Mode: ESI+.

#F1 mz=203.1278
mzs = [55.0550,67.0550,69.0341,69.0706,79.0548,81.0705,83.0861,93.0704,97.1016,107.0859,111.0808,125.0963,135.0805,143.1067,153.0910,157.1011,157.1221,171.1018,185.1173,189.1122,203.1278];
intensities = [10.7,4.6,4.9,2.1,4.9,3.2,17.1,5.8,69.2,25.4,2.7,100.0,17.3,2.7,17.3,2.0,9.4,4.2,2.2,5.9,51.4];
[M+H]+ of C10H18O4; best candidate, uncertain: COC(=O)CCCCCCCC(=O)O. tR 8.7 min.
Assigned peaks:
  55.0550 C4H7+ loss of C6H12O4
  67.0550 C5H7+ loss of C5H12O4
  69.0341 C4H5O+ loss of C6H14O3
  79.0548 C6H7+ loss of C4H12O4
  83.0861 C6H11+ loss of C4H8O4
  93.0704 C7H9+ loss of C3H10O4
  97.1016 C7H13+ loss of C3H6O4
  107.0859 C8H11+ loss of C2H8O4
  125.0963 C8H13O+ loss of C2H6O3
  135.0805 C9H11O+ loss of CH8O3
  153.0910 C9H13O2+ loss of CH6O2
  157.1221 C9H17O2+ loss of CH2O2
  171.1018 C9H15O3+ loss of CH4O
  189.1122 C9H17O4+ loss of CH2
  203.1278 precursor
Structure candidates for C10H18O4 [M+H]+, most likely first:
  0.66 COC(=O)CCCCCCCC(=O)O
  0.09 Sebacic acid, O=C(O)CCCCCCCCC(=O)O
  0.25 not listed

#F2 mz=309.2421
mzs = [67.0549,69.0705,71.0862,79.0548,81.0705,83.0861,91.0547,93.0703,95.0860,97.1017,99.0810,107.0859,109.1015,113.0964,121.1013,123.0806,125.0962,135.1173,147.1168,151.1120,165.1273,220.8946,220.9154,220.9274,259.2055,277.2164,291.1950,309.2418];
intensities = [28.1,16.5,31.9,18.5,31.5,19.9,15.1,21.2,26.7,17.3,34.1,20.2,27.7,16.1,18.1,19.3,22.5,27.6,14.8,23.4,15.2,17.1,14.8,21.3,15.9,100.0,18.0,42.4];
Tentatively the lipid FA 18:3;O methyl ester (C19H32O3, [M+H]+). tR 8.5 min.
Assigned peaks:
  67.0549 C5H7+
  69.0705 C5H9+
  71.0862 C5H11+
  79.0548 C6H7+
  81.0705 C6H9+
  83.0861 C6H11+
  91.0547 C7H7+
  93.0703 C7H9+
  95.0860 C7H11+
  97.1017 C7H13+
  99.0810 C6H11O+
  107.0859 C8H11+
  109.1015 C8H13+
  113.0964 C7H13O+ loss of C12H20O2
  121.1013 C9H13+ loss of C10H20O3
  123.0806 C8H11O+ loss of C11H22O2
  125.0962 C8H13O+ loss of C11H20O2
  135.1173 C10H15+ loss of C9H18O3
  147.1168 C11H15+ loss of C8H18O3
  151.1120 C10H15O+ loss of C9H18O2
  165.1273 C11H17O+ loss of C8H16O2
  259.2055 C18H27O+ loss of CH6O2
  277.2164 C18H29O2+ loss of CH4O
  309.2418 precursor

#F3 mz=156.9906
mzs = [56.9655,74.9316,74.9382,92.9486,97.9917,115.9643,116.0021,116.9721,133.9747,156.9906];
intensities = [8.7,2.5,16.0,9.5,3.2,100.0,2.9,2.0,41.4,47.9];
Reads as inorganic or metal-containing ion. tR 8.3 min.

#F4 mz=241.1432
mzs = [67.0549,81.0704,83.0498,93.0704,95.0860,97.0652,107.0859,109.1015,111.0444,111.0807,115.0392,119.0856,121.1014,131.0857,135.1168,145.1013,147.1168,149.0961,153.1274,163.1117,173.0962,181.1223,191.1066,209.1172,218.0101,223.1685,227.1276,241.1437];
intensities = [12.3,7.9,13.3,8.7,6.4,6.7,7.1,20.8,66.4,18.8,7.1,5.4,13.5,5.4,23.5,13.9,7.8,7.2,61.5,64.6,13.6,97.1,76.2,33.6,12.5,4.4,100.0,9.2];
C13H21O4+; most likely C13H20O4 as [M+H]+. No structure assigned. tR 8.5 min.
Assigned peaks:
  67.0549 C5H7+ loss of C8H14O4
  81.0704 C6H9+ loss of C7H12O4
  83.0498 C5H7O+ loss of C8H14O3
  93.0704 C7H9+ loss of C6H12O4
  95.0860 C7H11+ loss of C6H10O4
  97.0652 C6H9O+ loss of C7H12O3
  107.0859 C8H11+ loss of C5H10O4
  109.1015 C8H13+ loss of C5H8O4
  111.0444 C6H7O2+ loss of C7H14O2
  111.0807 C7H11O+ loss of C6H10O3
  115.0392 C5H7O3+ loss of C8H14O
  119.0856 C9H11+ loss of C4H10O4
  121.1014 C9H13+ loss of C4H8O4
  131.0857 C10H11+ loss of C3H10O4
  135.1168 C10H15+ loss of C3H6O4
  145.1013 C11H13+ loss of C2H8O4
  147.1168 C11H15+ loss of C2H6O4
  149.0961 C10H13O+ loss of C3H8O3
  153.1274 C10H17O+ loss of C3H4O3
  163.1117 C11H15O+ loss of C2H6O3
  173.0962 C12H13O+ loss of CH8O3
  181.1223 C11H17O2+ loss of C2H4O2
  191.1066 C12H15O2+ loss of CH6O2
  209.1172 C12H17O3+ loss of CH4O
  227.1276 C12H19O4+ loss of CH2
  241.1437 precursor
Structure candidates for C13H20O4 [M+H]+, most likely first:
  0.09 methyl 7-(3-hydroxy-5-oxocyclopenten-1-yl)heptanoate, COC(=O)CCCCCCC1=CC(O)CC1=O
  0.09 methyl 7-(2,5-dioxocyclopentyl)heptanoate, COC(=O)CCCCCCC1C(=O)CCC1=O
  0.04 methyl 7-(2-methyl-5-oxo-2H-furan-4-yl)heptanoate, COC(=O)CCCCCCC1=CC(C)OC1=O
  0.04 methyl 7-(4-hydroxy-5-oxocyclopenten-1-yl)heptanoate, COC(=O)CCCCCCC1=CCC(O)C1=O
  0.74 not listed

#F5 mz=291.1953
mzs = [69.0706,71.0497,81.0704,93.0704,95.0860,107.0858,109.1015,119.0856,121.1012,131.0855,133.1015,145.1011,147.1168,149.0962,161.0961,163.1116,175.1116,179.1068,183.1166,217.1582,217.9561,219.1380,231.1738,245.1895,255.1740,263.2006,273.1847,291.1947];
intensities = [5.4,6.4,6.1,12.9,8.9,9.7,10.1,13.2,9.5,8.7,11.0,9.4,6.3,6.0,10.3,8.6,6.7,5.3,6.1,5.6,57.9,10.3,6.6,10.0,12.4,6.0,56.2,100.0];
Ion formula C18H27O3+; adduct and structure open. tR 8.7 min.
Assigned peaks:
  69.0706 C5H9+
  71.0497 C4H7O+
  81.0704 C6H9+
  93.0704 C7H9+ loss of C11H18O3
  95.0860 C7H11+ loss of C11H16O3
  107.0858 C8H11+ loss of C10H16O3
  109.1015 C8H13+ loss of C10H14O3
  119.0856 C9H11+ loss of C9H16O3
  121.1012 C9H13+ loss of C9H14O3
  131.0855 C10H11+ loss of C8H16O3
  133.1015 C10H13+ loss of C8H14O3
  145.1011 C11H13+ loss of C7H14O3
  147.1168 C11H15+ loss of C7H12O3
  149.0962 C10H13O+ loss of C8H14O2
  161.0961 C11H13O+ loss of C7H14O2
  163.1116 C11H15O+ loss of C7H12O2
  175.1116 C12H15O+ loss of C6H12O2
  179.1068 C11H15O2+ loss of C7H12O
  217.1582 C15H21O+ loss of C3H6O2
  219.1380 C14H19O2+ loss of C4H8O
  231.1738 C16H23O+ loss of C2H4O2
  245.1895 C17H25O+ loss of CH2O2
  255.1740 C18H23O+ loss of 2 H2O
  263.2006 C17H27O2+ loss of CO
  273.1847 C18H25O2+ loss of H2O
  291.1947 precursor

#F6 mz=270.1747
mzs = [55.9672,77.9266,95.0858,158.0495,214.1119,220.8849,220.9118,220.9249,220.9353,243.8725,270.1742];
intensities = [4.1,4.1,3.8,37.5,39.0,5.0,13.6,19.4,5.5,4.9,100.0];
C12H24N5S+; most likely C12H23N5S as [M+H]+. No structure assigned. Likely class: Triazines. A better scan would help confirm this. tR 8.6 min.
Assigned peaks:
  95.0858 C7H11+ loss of C5H13N5S
  214.1119 C8H16N5S+ loss of C4H8
  270.1742 precursor
Structure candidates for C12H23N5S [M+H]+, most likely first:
  0.36 CSc1nc(NC(C)(C)C)nc(NC(C)(C)C)n1
  0.64 not listed

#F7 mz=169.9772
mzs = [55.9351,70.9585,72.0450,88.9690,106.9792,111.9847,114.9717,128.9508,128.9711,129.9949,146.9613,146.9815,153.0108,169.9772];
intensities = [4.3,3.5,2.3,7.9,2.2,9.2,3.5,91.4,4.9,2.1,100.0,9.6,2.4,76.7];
Reads as inorganic or metal-containing ion. tR 8.4 min.

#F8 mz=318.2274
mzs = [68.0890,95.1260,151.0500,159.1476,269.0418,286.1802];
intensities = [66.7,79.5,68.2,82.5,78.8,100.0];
Ion formula C16H32NO5+; adduct and structure open. A better scan would help confirm this. tR 8.6 min.

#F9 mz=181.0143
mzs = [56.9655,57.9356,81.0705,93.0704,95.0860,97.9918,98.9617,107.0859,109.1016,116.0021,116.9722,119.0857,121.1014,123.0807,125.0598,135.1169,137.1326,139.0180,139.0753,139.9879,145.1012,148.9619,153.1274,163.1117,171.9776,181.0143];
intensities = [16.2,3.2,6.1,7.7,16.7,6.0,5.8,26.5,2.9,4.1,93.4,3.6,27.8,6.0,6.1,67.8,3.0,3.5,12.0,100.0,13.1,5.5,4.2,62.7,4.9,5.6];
Reads as inorganic or metal-containing ion. A better scan would help confirm this. tR 8.3 min.

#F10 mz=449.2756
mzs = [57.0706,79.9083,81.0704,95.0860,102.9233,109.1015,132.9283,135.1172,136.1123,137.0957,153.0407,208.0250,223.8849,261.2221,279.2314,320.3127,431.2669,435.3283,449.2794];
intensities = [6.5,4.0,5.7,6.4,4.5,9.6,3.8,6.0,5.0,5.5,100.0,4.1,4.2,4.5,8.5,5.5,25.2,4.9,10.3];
Formula candidates: C23H37N4O5+ 0.75. If right, neutral C23H36N4O5, [M+H]+. If C23H37N4O5+: peaks explained: 431.2669 C23H35N4O4+, 261.2221 C18H29O+, 208.0250 C9H6NO5+, 153.0407 C5H5N4O2+, 137.0957 C9H13O+, 136.1123 C9H14N+, 135.1172 C10H15+, 109.1015 C8H13+, 95.0860 C7H11+, 81.0704 C6H9+, 57.0706 C4H9+. Neutral losses: H2O to 431.2669. tR 8.7 min.

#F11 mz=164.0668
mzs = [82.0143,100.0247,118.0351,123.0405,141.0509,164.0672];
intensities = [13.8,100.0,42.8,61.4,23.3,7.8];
Likely magnesium adduct ion: MgC6H10N3O+. tR 8.7 min.

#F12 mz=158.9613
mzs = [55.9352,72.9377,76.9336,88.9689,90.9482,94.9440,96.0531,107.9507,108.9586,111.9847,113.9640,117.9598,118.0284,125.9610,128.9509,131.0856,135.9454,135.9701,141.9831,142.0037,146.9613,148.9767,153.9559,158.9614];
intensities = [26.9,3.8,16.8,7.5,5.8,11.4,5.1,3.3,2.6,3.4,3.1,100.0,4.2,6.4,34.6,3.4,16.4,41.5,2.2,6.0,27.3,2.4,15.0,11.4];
Reads as inorganic or metal-containing ion. tR 8.5 min.

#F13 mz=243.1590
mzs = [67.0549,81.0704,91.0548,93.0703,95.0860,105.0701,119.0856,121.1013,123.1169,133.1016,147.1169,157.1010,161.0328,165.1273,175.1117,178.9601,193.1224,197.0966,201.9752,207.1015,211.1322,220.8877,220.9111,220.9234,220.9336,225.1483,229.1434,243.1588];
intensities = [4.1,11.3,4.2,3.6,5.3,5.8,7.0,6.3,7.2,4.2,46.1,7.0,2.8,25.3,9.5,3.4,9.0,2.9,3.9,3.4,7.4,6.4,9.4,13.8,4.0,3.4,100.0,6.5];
Tentatively the lipid FA 12:2;O2 methyl ester (C13H22O4, [M+H]+). tR 8.4 min.
Assigned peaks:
  67.0549 C5H7+ loss of C8H16O4
  81.0704 C6H9+ loss of C7H14O4
  91.0548 C7H7+ loss of C6H16O4
  95.0860 C7H11+ loss of C6H12O4
  105.0701 C8H9+ loss of C5H14O4
  119.0856 C9H11+ loss of C4H12O4
  121.1013 C9H13+ loss of C4H10O4
  123.1169 C9H15+ loss of C4H8O4
  133.1016 C10H13+ loss of C3H10O4
  147.1169 C11H15+ loss of C2H8O4
  157.1010 C12H13+ loss of CH10O4
  165.1273 C11H17O+ loss of C2H6O3
  175.1117 C12H15O+ loss of CH8O3
  193.1224 C12H17O2+ loss of CH6O2
  229.1434 C12H21O4+ loss of CH2
  243.1588 precursor

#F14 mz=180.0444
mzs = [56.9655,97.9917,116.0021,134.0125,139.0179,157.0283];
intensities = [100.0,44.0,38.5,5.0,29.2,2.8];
Likely calcium adduct ion: CaC6H10N3O+. tR 8.7 min.

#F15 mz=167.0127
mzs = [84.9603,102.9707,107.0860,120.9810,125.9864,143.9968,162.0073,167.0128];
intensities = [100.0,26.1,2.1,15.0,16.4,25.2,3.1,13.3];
Reads as inorganic or metal-containing ion. tR 8.8 min.

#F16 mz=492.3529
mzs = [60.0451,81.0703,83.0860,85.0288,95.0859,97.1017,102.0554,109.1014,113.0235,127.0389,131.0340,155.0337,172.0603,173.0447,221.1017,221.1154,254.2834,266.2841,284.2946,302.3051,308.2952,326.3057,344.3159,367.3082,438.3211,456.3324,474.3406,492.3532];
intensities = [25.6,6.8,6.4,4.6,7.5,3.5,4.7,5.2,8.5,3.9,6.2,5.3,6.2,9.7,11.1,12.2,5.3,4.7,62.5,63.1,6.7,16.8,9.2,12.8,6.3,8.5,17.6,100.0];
C25H50NO8+; most likely C25H49NO8 as [M+H]+. No structure assigned. tR 8.5 min.
Assigned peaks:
  60.0451 C2H6NO+
  81.0703 C6H9+
  83.0860 C6H11+
  85.0288 C4H5O2+
  95.0859 C7H11+
  97.1017 C7H13+
  102.0554 C4H8NO2+
  109.1014 C8H13+
  113.0235 C5H5O3+
  127.0389 C6H7O3+
  131.0340 C5H7O4+
  155.0337 C7H7O4+
  172.0603 C7H10NO4+
  173.0447 C7H9O5+
  221.1017 C9H17O6+
  266.2841 C18H36N+
  284.2946 C18H38NO+
  302.3051 C18H40NO2+ loss of C7H10O6
  308.2952 C20H38NO+ loss of C5H12O7
  326.3057 C20H40NO2+ loss of C5H10O6
  344.3159 C20H42NO3+ loss of C5H8O5
  438.3211 C25H44NO5+ loss of 3 H2O
  456.3324 C25H46NO6+ loss of 2 H2O
  492.3532 precursor

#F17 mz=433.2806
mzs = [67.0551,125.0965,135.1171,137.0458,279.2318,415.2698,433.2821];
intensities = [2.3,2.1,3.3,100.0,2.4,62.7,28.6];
Tentative composition C23H37N4O4+. tR 8.8 min.
Assigned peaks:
  137.0458 C5H5N4O+
  433.2821 precursor

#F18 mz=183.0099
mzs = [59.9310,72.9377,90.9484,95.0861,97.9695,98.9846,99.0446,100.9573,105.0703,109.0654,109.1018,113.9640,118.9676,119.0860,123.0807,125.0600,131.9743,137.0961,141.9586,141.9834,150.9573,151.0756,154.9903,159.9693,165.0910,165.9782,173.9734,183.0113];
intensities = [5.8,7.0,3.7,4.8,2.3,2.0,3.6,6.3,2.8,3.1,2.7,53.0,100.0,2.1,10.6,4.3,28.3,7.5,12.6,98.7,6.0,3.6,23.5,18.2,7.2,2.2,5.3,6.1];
Reads as inorganic or metal-containing ion. tR 8.6 min.

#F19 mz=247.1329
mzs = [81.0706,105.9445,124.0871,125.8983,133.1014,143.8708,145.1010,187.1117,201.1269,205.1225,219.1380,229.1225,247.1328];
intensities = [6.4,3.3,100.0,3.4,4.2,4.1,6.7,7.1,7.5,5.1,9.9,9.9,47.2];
Tentative composition C15H19O3+. tR 8.6 min.

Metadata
Source given for the study: environmental samples
Study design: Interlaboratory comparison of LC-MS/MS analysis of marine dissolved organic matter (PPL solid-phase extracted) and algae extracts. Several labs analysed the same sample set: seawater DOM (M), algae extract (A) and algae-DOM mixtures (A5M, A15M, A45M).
Method: laboratory 8
Extract: PPL solid-phase extraction
Material: algae extract
Study: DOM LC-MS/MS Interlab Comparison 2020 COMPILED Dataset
